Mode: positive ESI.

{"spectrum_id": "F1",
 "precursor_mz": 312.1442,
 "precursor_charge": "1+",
 "peaks": [[312.146, 100, "C15H22NO6+ (precursor)"], [294.098, 48], [266.139, 47, "C14H20NO4+ (loss of CH2O2)"], [295.125, 46], [294.134, 36, "C15H20NO5+ (loss of H2O)"], [101.060, 36, "C5H9O2+"], [277.110, 25], [248.129, 23, "C14H18NO3+ (loss of CH2O2 + H2O)"], [266.103, 20, "C13H16NO5+ (loss of C2H6O)"], [203.107, 19, "C13H15O2+"], [248.091, 18, "C13H14NO4+ (loss of C2H8O2)"], [276.087, 17], [276.124, 17, "C15H18NO4+ (loss of 2 H2O)"], [205.123, 17, "C13H17O2+"]]}
-> Likely formula C15H21NO6 ([M+H]+, ion C15H22NO6+). Confidence 0.91. tR 3.0 min.

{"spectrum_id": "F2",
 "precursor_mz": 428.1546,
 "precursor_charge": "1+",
 "peaks": [[393.119, 100, "C19H21O9+ (loss of H2O + NH3)"], [375.108, 64, "C19H19O8+ (loss of 2 H2O + NH3)"], [347.113, 59, "C18H19O7+ (loss of CH7NO3)"], [411.127, 54], [329.102, 43, "C18H17O6+ (loss of CH9NO4)"], [365.124, 41, "C18H21O8+ (loss of CH5NO2)"], [375.145, 39], [329.139, 29], [393.157, 29], [301.107, 27, "C17H17O5+"], [357.134, 27], [347.150, 21], [283.097, 21, "C17H15O4+"], [357.097, 21, "C19H17O7+ (loss of H9NO3)"]]}
-> Likely formula C19H22O10 ([M+NH4]+, ion C19H26NO10+). Confidence 0.90. tR 3.0 min.

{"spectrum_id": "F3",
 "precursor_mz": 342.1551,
 "peaks": [[325.133, 100], [307.119, 98], [289.107, 50, "C16H17O5+ (loss of 2 H2O + NH3)"], [261.113, 48, "C15H17O4+ (loss of CH7NO3)"], [324.108, 43], [307.082, 41], [342.152, 37, "C16H24NO7+ (precursor)"], [195.123, 33, "C8H19O5+"], [325.092, 32], [243.102, 29, "C15H15O3+ (loss of CH9NO4)"], [215.107, 27, "C14H15O2+"], [279.125, 26], [324.144, 26, "C16H22NO6+ (loss of H2O)"], [306.098, 24]]}
-> Composition C16H24NO7+; not identified further. Confidence 1.00. tR 3.0 min.

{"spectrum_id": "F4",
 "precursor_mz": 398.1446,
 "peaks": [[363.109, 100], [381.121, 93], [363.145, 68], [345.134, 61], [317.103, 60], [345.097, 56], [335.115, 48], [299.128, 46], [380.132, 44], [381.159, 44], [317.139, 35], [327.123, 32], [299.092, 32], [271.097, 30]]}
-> Composition C18H24NO9+; not identified further. tR 3.0 min.

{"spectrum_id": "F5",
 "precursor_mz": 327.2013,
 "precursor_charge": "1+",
 "peaks": [[89.060, 100, "C4H9O2+"], [133.086, 59], [327.201, 15, "C14H31O8+ (precursor)"], [310.128, 13], [177.112, 10, "C8H17O4+"], [292.119, 6], [309.144, 6], [309.106, 4], [264.124, 3], [87.044, 3]]}
-> [M+H]+ of C14H30O8; a weak lead is heptaethylene glycol, OCCOCCOCCOCCOCCOCCOCCO or something close to it. Confidence 0.69. tR 2.9 min.
Ranked candidates for C14H30O8 [M+H]+: heptaethylene glycol, OCCOCCOCCOCCOCCOCCOCCO, p=14% | not listed, p=86%

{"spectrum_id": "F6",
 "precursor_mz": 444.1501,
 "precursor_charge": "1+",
 "peaks": [[409.111, 100], [391.102, 87, "C19H19O9+ (loss of 2 H2O + NH3)"], [363.108, 66, "C18H19O8+ (loss of CH7NO3)"], [345.097, 58, "C18H17O7+ (loss of CH9NO4)"], [427.123, 47, "C19H23O11+ (loss of NH3)"], [391.141, 46], [130.159, 41], [381.118, 40, "C18H21O9+ (loss of CH5NO2)"], [373.092, 38, "C19H17O8+ (loss of H9NO3)"], [317.102, 38, "C17H17O6+"], [373.130, 37], [345.134, 34], [327.123, 26], [271.097, 25, "C16H15O4+"]]}
-> Composition C19H26NO11+; not identified further. Confidence 1.00. tR 2.5 min.

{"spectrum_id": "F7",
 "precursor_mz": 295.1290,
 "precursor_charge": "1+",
 "peaks": [[120.081, 100, "C8H10N+ phenylalanine immonium"], [166.086, 58, "C9H12NO2+ (*NC(Cc1ccccc1)C(=O)O)"], [150.078, 48], [295.129, 20, "C14H19N2O5+ (precursor)"], [84.045, 19, "C4H6NO+"], [278.104, 11], [186.091, 9, "C12H12NO+"], [232.097, 9, "C13H14NO3+ (loss of CH5NO2)"], [277.118, 8, "C14H17N2O4+ (loss of H2O)"], [130.050, 8, "C5H8NO3+ (*C(=O)CCC(N)C(=O)O)"], [131.049, 5, "C9H7O+"], [250.144, 4], [149.060, 3], [136.076, 3]]}
-> [M+H]+ of C14H18N2O5, probably Glutamylphenylalanine, NC(CCC(=O)NC(Cc1ccccc1)C(=O)O)C(=O)O. Confidence 0.78. tR 2.9 min.
Ranked candidates for C14H18N2O5 [M+H]+: Glutamylphenylalanine, NC(CCC(=O)NC(Cc1ccccc1)C(=O)O)C(=O)O, p=78% | not listed, p=22%

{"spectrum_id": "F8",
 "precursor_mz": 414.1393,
 "peaks": [[379.103, 100, "C18H19O9+ (loss of H2O + NH3)"], [379.140, 85], [361.129, 82], [333.097, 67, "C17H17O7+ (loss of CH7NO3)"], [315.123, 55], [397.105, 54], [333.134, 50], [361.091, 49, "C18H17O8+ (loss of 2 H2O + NH3)"], [351.108, 45, "C17H19O8+ (loss of CH5NO2)"], [343.118, 43], [397.162, 40], [315.086, 38, "C17H15O6+ (loss of CH9NO4)"], [287.092, 30, "C16H15O5+"], [287.128, 27, "C17H19O4+"]]}
-> Likely formula C18H20O10 ([M+NH4]+, ion C18H24NO10+). Confidence 0.89. tR 2.9 min.

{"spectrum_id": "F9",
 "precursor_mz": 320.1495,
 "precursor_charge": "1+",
 "peaks": [[320.150, 100, "C17H22NO5+ (precursor)"], [230.154, 69, "C15H20NO+ (loss of C2H2O4)"], [258.149, 26, "C16H20NO2+ (loss of CH2O3)"], [302.115, 19, "C17H18O5+•"], [276.160, 10, "C16H22NO3+ (loss of CO2)"], [202.123, 7, "C13H16NO+"], [285.097, 6], [240.139, 5, "C16H18NO+ (loss of CH4O4)"], [239.092, 5, "C12H15O5+ (loss of C5H7N)"], [267.087, 4], [202.159, 4, "C14H20N+"], [257.102, 3], [267.123, 3, "C14H19O5+ (loss of C3H3N)"], [96.081, 3, "C6H10N+"]]}
-> Likely formula C17H21NO5 ([M+H]+, ion C17H22NO5+). Confidence 0.87. tR 2.7 min.

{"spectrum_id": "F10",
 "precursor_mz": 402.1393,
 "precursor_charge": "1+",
 "peaks": [[239.149, 100], [367.102, 62, "C17H19O9+ (loss of H2O + NH3)"], [349.091, 45, "C17H17O8+ (loss of 2 H2O + NH3)"], [89.060, 44, "C4H9O2+"], [349.129, 43], [133.086, 43], [321.097, 41, "C16H17O7+ (loss of CH7NO3)"], [367.140, 37], [303.086, 30, "C16H15O6+ (loss of CH9NO4)"], [303.123, 30], [339.107, 29, "C16H19O8+ (loss of CH5NO2)"], [385.108, 27], [331.118, 26], [321.133, 24]]}
-> Likely formula C17H20O10 ([M+NH4]+, ion C17H24NO10+). Confidence 0.97. tR 2.8 min.

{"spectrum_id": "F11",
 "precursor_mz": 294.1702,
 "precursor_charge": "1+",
 "peaks": [[294.170, 100, "C16H24NO4+ (precursor)"], [276.160, 7, "C16H22NO3+ (loss of H2O)"], [276.125, 6], [277.119, 4], [276.087, 4], [96.081, 4, "C6H10N+"], [230.154, 3, "C15H20NO+ (loss of CH2O2 + H2O)"], [248.166, 3], [248.090, 2], [249.124, 2], [221.117, 1, "C13H17O3+ (loss of C3H7NO)"], [248.125, 1], [258.113, 1], [230.118, 1, "C14H16NO2+ (loss of C2H8O2)"]]}
-> Best ion formula, uncertain: C16H24NO4+. Confidence 0.66. tR 2.6 min.

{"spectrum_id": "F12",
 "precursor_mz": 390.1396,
 "peaks": [[86.097, 100], [132.102, 85], [261.145, 56], [198.113, 36, "C10H16NO3+"], [355.102, 32, "C16H19O9+ (loss of H2O + NH3)"], [337.091, 31, "C16H17O8+ (loss of 2 H2O + NH3)"], [309.097, 29, "C15H17O7+ (loss of CH7NO3)"], [84.045, 23], [337.128, 23], [130.050, 22], [244.118, 21, "C11H18NO5+"], [291.086, 21, "C15H15O6+ (loss of CH9NO4)"], [355.139, 18], [291.122, 16]]}
-> Best ion formula, uncertain: C16H24NO10+. Confidence 0.84. tR 2.8 min.

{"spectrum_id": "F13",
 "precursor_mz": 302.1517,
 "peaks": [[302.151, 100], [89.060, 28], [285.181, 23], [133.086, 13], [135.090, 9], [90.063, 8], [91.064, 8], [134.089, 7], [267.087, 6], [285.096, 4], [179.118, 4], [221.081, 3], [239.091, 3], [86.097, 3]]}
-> Small ions: 89.060 C4H9O2+, 86.097 C5H12N+. Commonly read as 89.060 (polyethylene glycol unit), though other structures fit. tR 2.6 min.

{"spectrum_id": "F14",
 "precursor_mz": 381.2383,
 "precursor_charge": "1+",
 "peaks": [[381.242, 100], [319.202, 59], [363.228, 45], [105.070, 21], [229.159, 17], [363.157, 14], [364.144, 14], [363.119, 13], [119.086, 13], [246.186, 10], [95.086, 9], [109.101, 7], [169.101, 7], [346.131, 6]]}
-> Precursor loses H2O to 363.228. Formula candidates: C20H33N2O5+ 0.92. Top candidate: [M+H]+ of C20H32N2O5. Assuming C20H33N2O5+: main product ions: 363.228 C20H31N2O4+, 319.202 C18H27N2O3+, 246.186 C16H24NO+, 229.159 C16H21O+, 169.101 C13H13+, 119.086 C9H11+, 109.101 C8H13+, 105.070 C8H9+, 95.086 C7H11+. tR 2.9 min.

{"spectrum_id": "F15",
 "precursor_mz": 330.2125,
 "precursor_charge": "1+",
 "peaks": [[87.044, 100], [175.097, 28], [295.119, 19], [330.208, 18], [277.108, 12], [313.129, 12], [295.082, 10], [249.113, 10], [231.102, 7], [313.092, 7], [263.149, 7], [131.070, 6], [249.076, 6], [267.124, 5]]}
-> Small ions: 87.044 C4H7O2+. tR 3.0 min.

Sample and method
Source given for the study: Ocean Environmental Samples
MS platform: Q Exactive
Study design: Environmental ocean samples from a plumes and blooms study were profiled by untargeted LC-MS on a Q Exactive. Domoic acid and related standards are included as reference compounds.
Sample: method: Q Exactive LC-MS
Dataset: 220420 PlumesBlooms EnvMetabOrbi
